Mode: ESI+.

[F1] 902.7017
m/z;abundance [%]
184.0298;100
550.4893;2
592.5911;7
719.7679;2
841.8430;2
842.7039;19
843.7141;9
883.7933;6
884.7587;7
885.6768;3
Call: Tentative composition C54H97NO7P+. A better scan would help confirm this. Confidence 0.79. It comes off at 1417 s.
Peak assignments: 184.0298 = C8H9O3P+•

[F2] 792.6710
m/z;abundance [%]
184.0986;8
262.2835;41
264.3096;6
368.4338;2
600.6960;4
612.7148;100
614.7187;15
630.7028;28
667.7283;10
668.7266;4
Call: Composition C48H90NO7+; not identified further. A better scan would help confirm this. Much of the strong signal is not assigned to this ion. It comes off at 1420 s.

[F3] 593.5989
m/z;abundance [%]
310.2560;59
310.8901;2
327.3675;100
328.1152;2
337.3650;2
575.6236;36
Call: Composition C38H77N2O2+; not identified further. A better scan would help confirm this. Much of the strong signal is not assigned to this ion. It comes off at 1435 s.

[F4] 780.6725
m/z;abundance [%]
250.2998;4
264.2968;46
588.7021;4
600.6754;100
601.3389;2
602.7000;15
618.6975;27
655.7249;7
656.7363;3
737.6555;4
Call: Composition C47H90NO7+; not identified further. A better scan would help confirm this. It comes off at 1440 s.

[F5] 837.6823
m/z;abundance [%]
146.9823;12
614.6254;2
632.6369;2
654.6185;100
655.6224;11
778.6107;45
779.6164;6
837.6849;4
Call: Likely the lipid SM 42:1;O2 (C47H95N2O6P, [M+Na]+). Confidence 0.82. It comes off at 1460 s.
Peak assignments: 146.9823 = C2H5NaO4P+; 778.6107 = C44H86NNaO6P+ (loss of C3H9N); 837.6849 = C47H95N2NaO6P+ precursor

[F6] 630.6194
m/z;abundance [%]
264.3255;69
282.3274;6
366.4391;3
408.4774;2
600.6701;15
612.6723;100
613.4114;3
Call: Composition C42H80NO2+; not identified further. A better scan would help confirm this. Much of the strong signal is not assigned to this ion. It comes off at 1464 s.

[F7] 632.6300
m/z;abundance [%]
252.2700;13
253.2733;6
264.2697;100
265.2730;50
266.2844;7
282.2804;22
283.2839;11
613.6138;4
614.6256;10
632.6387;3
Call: Likely inorganic or metal-containing ion. A better scan would help confirm this. Confidence 0.75. It comes off at 1467 s.

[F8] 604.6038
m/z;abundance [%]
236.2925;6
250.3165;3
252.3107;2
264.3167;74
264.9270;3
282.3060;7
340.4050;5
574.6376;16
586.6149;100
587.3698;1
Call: Composition C40H78NO2+; not identified further. A better scan would help confirm this. Much of the strong signal is not assigned to this ion. It comes off at 1468 s.

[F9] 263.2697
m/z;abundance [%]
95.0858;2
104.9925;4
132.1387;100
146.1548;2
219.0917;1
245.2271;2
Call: Tentative composition C14H35N2O2+. Confidence 0.74. It comes off at 1473 s.
Peak assignments: 132.1387 = C7H18NO+

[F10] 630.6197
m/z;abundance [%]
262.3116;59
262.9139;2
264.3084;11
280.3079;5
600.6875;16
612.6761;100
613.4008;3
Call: Composition C42H80NO2+; not identified further. A better scan would help confirm this. Much of the strong signal is not assigned to this ion. It comes off at 1474 s.

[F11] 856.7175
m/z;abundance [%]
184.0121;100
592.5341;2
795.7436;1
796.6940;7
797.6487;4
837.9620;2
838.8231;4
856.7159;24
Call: Tentative composition C50H99NO7P+. A better scan would help confirm this. It comes off at 1483 s.

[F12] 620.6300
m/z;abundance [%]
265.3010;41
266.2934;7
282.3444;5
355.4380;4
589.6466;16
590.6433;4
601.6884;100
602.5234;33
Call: Likely inorganic or metal-containing ion. A better scan would help confirm this. Confidence 0.78. It comes off at 1495 s.

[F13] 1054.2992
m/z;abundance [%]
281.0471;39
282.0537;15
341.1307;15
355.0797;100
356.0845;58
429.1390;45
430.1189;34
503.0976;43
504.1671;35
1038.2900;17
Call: Likely siloxane background ion. A better scan would help confirm this. Confidence 0.93. It comes off at 1504 s.

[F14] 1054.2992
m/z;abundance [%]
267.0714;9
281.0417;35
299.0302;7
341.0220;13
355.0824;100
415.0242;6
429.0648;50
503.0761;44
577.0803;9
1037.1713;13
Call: Likely siloxane background ion. A better scan would help confirm this. Confidence 0.93. It comes off at 1504 s.

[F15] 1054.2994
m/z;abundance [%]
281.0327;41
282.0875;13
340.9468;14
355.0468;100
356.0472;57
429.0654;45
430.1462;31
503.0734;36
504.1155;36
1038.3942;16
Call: Likely siloxane background ion. A better scan would help confirm this. Confidence 0.93. It comes off at 1513 s.

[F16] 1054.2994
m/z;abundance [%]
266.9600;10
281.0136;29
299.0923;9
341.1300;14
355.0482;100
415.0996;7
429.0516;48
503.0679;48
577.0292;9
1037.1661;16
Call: Likely siloxane background ion. A better scan would help confirm this. Confidence 0.93. It comes off at 1513 s.

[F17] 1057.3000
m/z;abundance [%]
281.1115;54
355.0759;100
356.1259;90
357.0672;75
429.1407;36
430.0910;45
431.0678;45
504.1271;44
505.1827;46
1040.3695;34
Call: Likely siloxane background ion. A better scan would help confirm this. Confidence 0.93. It comes off at 1514 s.

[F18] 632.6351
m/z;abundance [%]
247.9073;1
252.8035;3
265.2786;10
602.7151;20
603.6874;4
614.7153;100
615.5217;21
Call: Likely inorganic or metal-containing ion. Confidence 0.65. It comes off at 1516 s.

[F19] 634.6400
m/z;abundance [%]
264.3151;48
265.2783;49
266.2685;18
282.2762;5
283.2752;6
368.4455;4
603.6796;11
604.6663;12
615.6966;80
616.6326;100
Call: Tentative composition C42H82NO2+. The selected precursor is its M+2 isotope peak. It comes off at 1519 s.

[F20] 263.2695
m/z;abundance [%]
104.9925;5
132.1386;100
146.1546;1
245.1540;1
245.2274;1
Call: Tentative composition C14H35N2O2+. Confidence 0.74. It comes off at 1523 s.
Peak assignments: 132.1386 = C7H18NO+

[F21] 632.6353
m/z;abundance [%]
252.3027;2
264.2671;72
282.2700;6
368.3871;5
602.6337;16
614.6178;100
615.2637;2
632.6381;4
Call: Composition C42H82NO2+; not identified further. A better scan would help confirm this. It comes off at 1525 s.

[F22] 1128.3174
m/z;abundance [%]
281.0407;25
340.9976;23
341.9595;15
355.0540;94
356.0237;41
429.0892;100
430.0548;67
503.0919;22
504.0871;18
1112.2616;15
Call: Likely siloxane background ion. A better scan would help confirm this. Confidence 0.93. It comes off at 1528 s.

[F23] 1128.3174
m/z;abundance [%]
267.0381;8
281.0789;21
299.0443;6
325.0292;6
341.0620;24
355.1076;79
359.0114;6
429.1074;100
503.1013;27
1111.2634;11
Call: Likely siloxane background ion. A better scan would help confirm this. Confidence 0.93. It comes off at 1528 s.

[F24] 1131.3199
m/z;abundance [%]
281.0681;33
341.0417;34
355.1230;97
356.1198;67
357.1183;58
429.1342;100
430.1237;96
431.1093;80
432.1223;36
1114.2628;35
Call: Tentative composition C50H60NaO28+. Confidence 0.52. It comes off at 1528 s.
Peak assignments: 341.0417 = C19H10NaO5+; 356.1198 = C27H16O+•; 357.1183 = C16H21O9+; 429.1342 = C26H21O6+; 430.1237 = C20H23NaO9+•; 432.1223 = C25H20O7+•

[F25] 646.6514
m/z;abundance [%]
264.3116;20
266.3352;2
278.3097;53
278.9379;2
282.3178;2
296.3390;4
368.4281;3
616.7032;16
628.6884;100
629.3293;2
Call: Composition C43H84NO2+; not identified further. A better scan would help confirm this. Much of the strong signal is not assigned to this ion. It comes off at 1533 s.

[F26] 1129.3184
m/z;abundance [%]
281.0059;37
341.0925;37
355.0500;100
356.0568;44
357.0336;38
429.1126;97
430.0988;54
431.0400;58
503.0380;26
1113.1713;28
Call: Likely siloxane background ion. A better scan would help confirm this. Confidence 0.93. It comes off at 1537 s.

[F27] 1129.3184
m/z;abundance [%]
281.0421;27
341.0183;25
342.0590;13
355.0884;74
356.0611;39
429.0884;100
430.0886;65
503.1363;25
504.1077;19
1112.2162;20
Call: Likely siloxane background ion. A better scan would help confirm this. Confidence 0.93. It comes off at 1537 s.

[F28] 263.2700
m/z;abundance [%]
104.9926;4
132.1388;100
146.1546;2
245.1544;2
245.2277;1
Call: Tentative composition C14H35N2O2+. Confidence 0.74. It comes off at 1539 s.
Peak assignments: 132.1388 = C7H18NO+

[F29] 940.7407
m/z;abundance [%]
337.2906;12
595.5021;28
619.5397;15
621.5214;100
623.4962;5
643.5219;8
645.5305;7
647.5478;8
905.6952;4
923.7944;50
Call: Tentative composition C61H98NO6+. It comes off at 1543 s.

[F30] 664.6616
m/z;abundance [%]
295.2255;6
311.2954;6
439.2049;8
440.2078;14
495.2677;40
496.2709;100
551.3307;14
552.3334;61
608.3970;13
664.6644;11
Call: Tentative composition C43H86NO3+. Much of the strong signal is not assigned to this ion. It comes off at 1543 s.

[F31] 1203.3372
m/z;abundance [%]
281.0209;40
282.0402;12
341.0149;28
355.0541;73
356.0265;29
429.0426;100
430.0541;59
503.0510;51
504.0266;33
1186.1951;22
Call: Likely siloxane background ion. A better scan would help confirm this. Confidence 0.93. It comes off at 1548 s.

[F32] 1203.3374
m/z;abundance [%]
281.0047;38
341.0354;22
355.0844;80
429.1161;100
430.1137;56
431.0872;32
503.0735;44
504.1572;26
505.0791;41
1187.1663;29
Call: Likely siloxane background ion. A better scan would help confirm this. Confidence 0.93. It comes off at 1559 s.

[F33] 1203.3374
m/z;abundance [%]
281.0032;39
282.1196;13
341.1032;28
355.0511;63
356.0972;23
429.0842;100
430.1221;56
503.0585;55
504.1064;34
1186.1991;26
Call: Likely siloxane background ion. A better scan would help confirm this. Confidence 0.93. It comes off at 1559 s.

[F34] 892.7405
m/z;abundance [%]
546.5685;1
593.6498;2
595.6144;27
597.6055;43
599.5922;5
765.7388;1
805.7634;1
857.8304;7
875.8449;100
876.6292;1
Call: Composition C57H98NO6+; not identified further. A better scan would help confirm this. Much of the strong signal is not assigned to this ion. It comes off at 1559 s.

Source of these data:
Source: Homo sapiens
MS platform: LTQ Velos ETD
Study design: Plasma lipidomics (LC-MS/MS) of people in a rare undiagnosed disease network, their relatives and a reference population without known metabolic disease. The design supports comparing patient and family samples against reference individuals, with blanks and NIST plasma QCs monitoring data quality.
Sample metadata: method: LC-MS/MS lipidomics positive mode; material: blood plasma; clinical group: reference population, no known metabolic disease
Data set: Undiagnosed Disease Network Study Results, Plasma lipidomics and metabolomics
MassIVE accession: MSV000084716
